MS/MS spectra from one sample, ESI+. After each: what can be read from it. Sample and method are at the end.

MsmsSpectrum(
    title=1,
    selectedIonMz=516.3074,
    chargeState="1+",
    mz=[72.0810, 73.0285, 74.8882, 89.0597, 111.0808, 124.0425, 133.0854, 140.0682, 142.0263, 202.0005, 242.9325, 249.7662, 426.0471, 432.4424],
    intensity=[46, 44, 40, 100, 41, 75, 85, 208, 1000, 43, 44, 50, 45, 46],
    ann=["C4H10N+", "C3H5O2+", "", "", "C7H11O+", "", "", "", "C2H9NO4P+", "", "", "", "", ""]
)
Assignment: Best ion formula, uncertain: C26H47NO7P+. Observed at 3.5 min.
Ranked candidates for C26H46NO7P [M+H]+: AKML C, CC1CCCC=CCCCCCCCCC(O)CC=CC(OP(=O)(O)OCCN)CC=CC(=O)O1: 17%; other: 83%

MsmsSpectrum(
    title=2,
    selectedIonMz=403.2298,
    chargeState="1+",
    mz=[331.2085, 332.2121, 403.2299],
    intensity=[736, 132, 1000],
    ann=["C15H32NaO6+ (loss of C3H4O2)", "", "C18H36NaO8+ (precursor)"]
)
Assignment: Best ion formula, uncertain: C18H36NaO8+. Observed at 3.3 min.

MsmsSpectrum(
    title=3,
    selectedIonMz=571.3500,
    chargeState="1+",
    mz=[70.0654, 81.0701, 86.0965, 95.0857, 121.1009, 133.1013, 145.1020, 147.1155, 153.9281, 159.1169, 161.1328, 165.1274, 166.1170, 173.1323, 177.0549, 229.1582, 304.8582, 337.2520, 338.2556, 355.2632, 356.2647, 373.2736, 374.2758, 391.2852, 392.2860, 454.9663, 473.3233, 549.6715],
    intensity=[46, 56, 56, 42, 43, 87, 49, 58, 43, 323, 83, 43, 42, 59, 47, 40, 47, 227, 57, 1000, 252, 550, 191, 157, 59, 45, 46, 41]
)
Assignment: C30H51O10+; most likely C30H50O10 as [M+H]+. No structure assigned. Much of the strong signal is not assigned to this ion. Observed at 3.5 min.

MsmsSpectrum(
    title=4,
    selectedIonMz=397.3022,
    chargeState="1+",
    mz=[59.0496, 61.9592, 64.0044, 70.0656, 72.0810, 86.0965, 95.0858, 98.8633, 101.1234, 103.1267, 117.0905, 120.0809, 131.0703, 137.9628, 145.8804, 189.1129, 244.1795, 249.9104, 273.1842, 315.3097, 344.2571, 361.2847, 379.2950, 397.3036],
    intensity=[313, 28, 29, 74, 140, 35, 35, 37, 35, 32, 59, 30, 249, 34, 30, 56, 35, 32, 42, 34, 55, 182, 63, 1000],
    ann=["C3H7O+", "", "", "C4H8N+", "C4H10N+", "C5H12N+", "C7H11+", "", "", "", "C6H13O2+", "C8H10N+", "C6H11O3+", "", "", "C9H17O4+", "", "", "", "", "", "", "C20H40N2NaO3+ (loss of H2O)", "C20H42N2NaO4+ (precursor)"]
)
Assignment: Best ion formula, uncertain: C20H42N2NaO4+. This ion alone may not settle the call. Observed at 3.5 min.

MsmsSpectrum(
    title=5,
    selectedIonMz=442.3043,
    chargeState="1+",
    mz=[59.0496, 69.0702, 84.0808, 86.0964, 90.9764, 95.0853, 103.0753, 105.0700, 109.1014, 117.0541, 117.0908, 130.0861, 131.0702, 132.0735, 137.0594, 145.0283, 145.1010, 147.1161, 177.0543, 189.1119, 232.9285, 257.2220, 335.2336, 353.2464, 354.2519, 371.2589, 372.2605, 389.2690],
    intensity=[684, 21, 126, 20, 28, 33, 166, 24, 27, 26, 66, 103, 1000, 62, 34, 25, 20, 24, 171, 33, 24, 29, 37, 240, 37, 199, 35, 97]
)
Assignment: Small ions: 131.0702 C6H11O3+, 103.0753 C5H11O2+, 84.0808 C5H10N+, 59.0496 C3H7O+. Observed at 3.4 min.

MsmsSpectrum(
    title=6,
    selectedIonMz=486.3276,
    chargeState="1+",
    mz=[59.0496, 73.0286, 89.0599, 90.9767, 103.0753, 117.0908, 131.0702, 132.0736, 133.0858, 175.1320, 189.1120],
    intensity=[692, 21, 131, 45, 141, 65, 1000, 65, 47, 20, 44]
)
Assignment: Small ions: 103.0753 C5H11O2+, 89.0599 C4H9O2+, 59.0496 C3H7O+. Candidate ion formulas, none certain: C22H48NO10+ (81% of fragment height). Observed at 3.5 min.

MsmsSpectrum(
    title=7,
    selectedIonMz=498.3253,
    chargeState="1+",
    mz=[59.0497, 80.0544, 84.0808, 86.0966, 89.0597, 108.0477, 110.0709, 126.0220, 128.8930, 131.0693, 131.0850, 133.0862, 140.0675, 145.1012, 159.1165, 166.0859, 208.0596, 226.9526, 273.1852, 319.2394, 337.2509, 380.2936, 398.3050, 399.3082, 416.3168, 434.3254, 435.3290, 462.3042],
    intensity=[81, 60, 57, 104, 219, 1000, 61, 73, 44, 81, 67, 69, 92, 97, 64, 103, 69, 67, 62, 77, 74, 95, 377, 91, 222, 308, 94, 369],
    ann=["C3H7O+", "", "C5H10N+", "C5H12N+", "", "C3H10NOS+", "", "C2H8NO3S+", "", "C6H11O3+", "C10H11+", "", "", "C11H13+", "C12H15+", "C9H12NO2+", "C10H10NO4+", "", "C18H25O2+", "", "C24H33O+ (loss of C3H15NO4S)", "C26H38NO+ (loss of CH10O4S)", "C26H40NO2+ (loss of CH8O3S)", "", "C26H42NO3+ (loss of CH6O2S)", "C26H44NO4+ (loss of CH4OS)", "", "C27H44NO3S+ (loss of 2 H2O)"]
)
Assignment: C27H48NO5S+; most likely C27H47NO5S as [M+H]+. No structure assigned. Observed at 3.3 min.
Ranked candidates for C27H47NO5S [M+H]+: CC(CCC(=O)NCCS(C)=O)C1CCC2C3C(O)CC4CC(O)CCC4(C)C3CC(O)C12C: 17%; CC(CCC(=O)NCCS(C)=O)C1CCC2C3C(O)C(O)C4CC(O)CCC4(C)C3CCC12C (in silico): 12%; other: 71%

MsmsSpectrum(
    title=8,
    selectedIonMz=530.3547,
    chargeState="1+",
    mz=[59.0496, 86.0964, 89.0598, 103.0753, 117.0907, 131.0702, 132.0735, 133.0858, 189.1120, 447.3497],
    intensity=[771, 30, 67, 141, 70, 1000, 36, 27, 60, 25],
    ann=["C3H7O+", "", "C4H9O2+", "C5H11O2+", "C6H13O2+", "C6H11O3+", "", "", "C9H17O4+", ""]
)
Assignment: Best ion formula, uncertain: C24H52NO11+. Observed at 3.5 min.

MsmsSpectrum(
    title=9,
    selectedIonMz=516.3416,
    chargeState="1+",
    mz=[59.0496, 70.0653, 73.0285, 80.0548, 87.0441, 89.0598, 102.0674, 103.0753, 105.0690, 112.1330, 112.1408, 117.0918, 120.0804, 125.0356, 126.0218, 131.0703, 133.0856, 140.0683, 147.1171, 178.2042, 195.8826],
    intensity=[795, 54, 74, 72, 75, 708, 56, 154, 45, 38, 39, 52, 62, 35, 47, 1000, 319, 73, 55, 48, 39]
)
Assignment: Small ions: 147.1171 C11H15+, 131.0703 C6H11O3+, 120.0804 C8H10N+, 117.0918 C6H13O2+, 89.0598 C4H9O2+, 87.0441 C4H7O2+, 73.0285 C3H5O2+, 70.0653 C4H8N+, 59.0496 C3H7O+. Possible markers: 89.0598 (polyethylene glycol unit). Observed at 3.3 min.

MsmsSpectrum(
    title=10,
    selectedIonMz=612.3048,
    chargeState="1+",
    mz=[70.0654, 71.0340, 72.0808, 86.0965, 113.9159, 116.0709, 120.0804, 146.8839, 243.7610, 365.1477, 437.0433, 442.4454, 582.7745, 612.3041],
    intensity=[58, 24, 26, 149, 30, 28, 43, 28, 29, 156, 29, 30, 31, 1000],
    ann=["C4H8N+", "", "C4H10N+", "C5H12N+", "", "C5H10NO2+", "C8H10N+", "", "", "", "", "", "", "C34H43N3NaO6+ (precursor)"]
)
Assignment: Best ion formula, uncertain: C34H43N3NaO6+. This ion alone may not settle the call. Observed at 3.3 min.

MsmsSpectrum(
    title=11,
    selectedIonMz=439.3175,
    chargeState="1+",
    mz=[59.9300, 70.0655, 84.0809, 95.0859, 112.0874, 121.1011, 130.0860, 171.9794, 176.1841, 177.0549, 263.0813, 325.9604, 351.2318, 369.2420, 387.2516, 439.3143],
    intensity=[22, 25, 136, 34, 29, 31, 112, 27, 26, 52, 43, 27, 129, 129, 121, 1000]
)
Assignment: Small ions: 121.1011 C9H13+, 95.0859 C7H11+, 84.0809 C5H10N+, 70.0655 C4H8N+. Possible markers: 84.0809 (lysine or pipecolate immonium), 70.0655 (proline immonium). Observed at 3.4 min.

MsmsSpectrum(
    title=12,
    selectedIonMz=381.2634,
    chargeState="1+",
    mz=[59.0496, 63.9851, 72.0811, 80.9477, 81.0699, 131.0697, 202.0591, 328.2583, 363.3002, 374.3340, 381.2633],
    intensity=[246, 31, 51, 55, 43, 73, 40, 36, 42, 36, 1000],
    ann=["C3H7O+", "", "", "", "C6H9+", "C6H11O3+", "", "", "", "", "C22H37O5+ (precursor)"]
)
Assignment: Best ion formula, uncertain: C22H37O5+. Observed at 3.5 min.
Ranked candidates for C22H36O5 [M+H]+: CC1(C)OCC(CO)(C2CCC3C(=CCC4C3CCC(O)C4(C)CO)C2)O1: 17%; Limaprost, CCCCC(C)CC(O)C=CC1C(O)CC(=O)C1CCCCC=CC(=O)O: 6%; COCOC1CC2CCC(=O)CC2C2(C)CCC3OC(C)(C)OCC3(C)C12: 3%; other: 74%

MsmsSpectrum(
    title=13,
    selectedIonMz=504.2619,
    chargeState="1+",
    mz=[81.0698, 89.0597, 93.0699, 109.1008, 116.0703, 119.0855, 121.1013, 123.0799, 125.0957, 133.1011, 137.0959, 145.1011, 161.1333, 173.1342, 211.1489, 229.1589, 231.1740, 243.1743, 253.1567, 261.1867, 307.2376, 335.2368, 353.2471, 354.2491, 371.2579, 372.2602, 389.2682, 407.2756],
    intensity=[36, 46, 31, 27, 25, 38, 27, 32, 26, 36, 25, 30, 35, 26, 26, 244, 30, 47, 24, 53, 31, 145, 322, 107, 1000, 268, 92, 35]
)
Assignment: The ion is C24H42NO8S+. Observed at 3.6 min.

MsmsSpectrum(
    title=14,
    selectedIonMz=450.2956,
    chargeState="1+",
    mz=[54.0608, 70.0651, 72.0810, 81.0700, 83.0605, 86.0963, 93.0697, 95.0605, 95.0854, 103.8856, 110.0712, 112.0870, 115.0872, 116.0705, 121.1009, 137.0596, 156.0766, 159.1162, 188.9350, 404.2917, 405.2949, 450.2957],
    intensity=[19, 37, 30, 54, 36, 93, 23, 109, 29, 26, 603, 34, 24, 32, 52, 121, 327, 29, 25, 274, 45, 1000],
    ann=["", "C4H8N+", "C4H10N+", "C6H9+", "C4H7N2+", "C5H12N+", "", "C5H7N2+", "C7H11+", "", "C5H8N3+", "C5H10N3+", "", "C5H10NO2+", "C9H13+", "C8H9O2+", "C6H10N3O2+", "C12H15+", "", "C23H38N3O3+ (loss of CH2O2)", "", "C24H40N3O5+ (precursor)"]
)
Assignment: Best ion formula, uncertain: C24H40N3O5+. Observed at 3.3 min.

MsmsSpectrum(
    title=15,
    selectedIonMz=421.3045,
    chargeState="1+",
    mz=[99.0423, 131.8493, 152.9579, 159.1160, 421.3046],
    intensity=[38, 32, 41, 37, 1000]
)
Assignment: Best ion formula, uncertain: C24H41N2O4+. A better scan would help confirm this. Observed at 3.3 min.

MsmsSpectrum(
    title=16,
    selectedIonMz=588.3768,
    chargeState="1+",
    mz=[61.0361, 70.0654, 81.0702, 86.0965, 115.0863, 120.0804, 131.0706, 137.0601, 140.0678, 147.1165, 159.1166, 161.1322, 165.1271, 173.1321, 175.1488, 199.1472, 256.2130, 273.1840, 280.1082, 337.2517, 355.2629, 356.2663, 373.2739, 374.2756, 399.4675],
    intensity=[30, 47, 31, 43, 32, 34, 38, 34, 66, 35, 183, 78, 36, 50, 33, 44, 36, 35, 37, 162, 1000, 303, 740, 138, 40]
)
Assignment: Best ion formula, uncertain: C30H54NO10+. Much of the strong signal is not assigned to this ion. Observed at 3.4 min.

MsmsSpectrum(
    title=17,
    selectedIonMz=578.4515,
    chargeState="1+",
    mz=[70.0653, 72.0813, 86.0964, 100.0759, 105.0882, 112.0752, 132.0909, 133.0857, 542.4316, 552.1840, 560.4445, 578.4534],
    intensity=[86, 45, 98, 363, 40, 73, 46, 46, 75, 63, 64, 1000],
    ann=["C4H8N+", "C4H10N+", "C5H12N+", "C5H10NO+", "", "C6H10NO+", "", "", "C33H56N3O3+ (loss of 2 H2O)", "", "C33H58N3O4+ (loss of H2O)", "C33H60N3O5+ (precursor)"]
)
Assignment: Likely N-acetyl-spermidine-CA, CC(=O)NCCCCNCCCNC(=O)CCC(C)C1CCC2C3C(O)CC4CC(O)CCC4(C)C3CC(O)C12C or a close isomer (C33H59N3O5, [M+H]+). Observed at 3.5 min.
Ranked candidates for C33H59N3O5 [M+H]+: CC(=O)NCCCCNCCCNC(=O)CCC(C)C1CCC2C3C(O)C(O)C4CC(O)CCC4(C)C3CCC12C: 19%; N-acetyl-spermidine-CA, CC(=O)NCCCCNCCCNC(=O)CCC(C)C1CCC2C3C(O)CC4CC(O)CCC4(C)C3CC(O)C12C: 14%; CC(=O)NCCCNCCCCNC(=O)CCC(C)C1CCC2C3C(O)CC4CC(O)CCC4(C)C3CC(O)C12C (in silico): 4%; other: 63%

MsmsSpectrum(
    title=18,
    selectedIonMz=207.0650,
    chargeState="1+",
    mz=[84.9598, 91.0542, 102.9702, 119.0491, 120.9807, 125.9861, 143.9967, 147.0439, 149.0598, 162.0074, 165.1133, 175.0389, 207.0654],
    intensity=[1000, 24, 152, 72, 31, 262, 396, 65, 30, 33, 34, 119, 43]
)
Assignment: Reads as calcium adduct ion (CaC5H15N2O4+). Observed at 3.4 min.

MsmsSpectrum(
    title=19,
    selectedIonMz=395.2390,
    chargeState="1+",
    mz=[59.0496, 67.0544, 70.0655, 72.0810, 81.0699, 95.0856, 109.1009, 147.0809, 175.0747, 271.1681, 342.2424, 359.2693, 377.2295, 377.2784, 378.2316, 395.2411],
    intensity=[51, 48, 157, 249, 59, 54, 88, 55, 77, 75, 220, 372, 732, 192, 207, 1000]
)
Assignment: Neutral losses: H2O to 377.2295. Small ions: 109.1009 C8H13+, 95.0856 C7H11+, 81.0699 C6H9+, 72.0810 C4H10N+, 70.0655 C4H8N+, 67.0544 C5H7+, 59.0496 C3H7O+. Possible markers: 70.0655 (proline immonium). Observed at 3.5 min.

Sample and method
Sample origin: Mus musculus
Instrument: Q Exactive
Preparation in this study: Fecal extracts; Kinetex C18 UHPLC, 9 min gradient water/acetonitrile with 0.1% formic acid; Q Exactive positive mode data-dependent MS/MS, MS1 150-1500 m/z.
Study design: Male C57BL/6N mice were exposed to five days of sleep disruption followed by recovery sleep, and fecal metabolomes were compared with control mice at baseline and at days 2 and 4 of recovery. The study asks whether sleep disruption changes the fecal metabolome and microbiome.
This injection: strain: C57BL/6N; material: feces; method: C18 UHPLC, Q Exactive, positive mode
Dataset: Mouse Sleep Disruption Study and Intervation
Keywords: Sleep Disruption
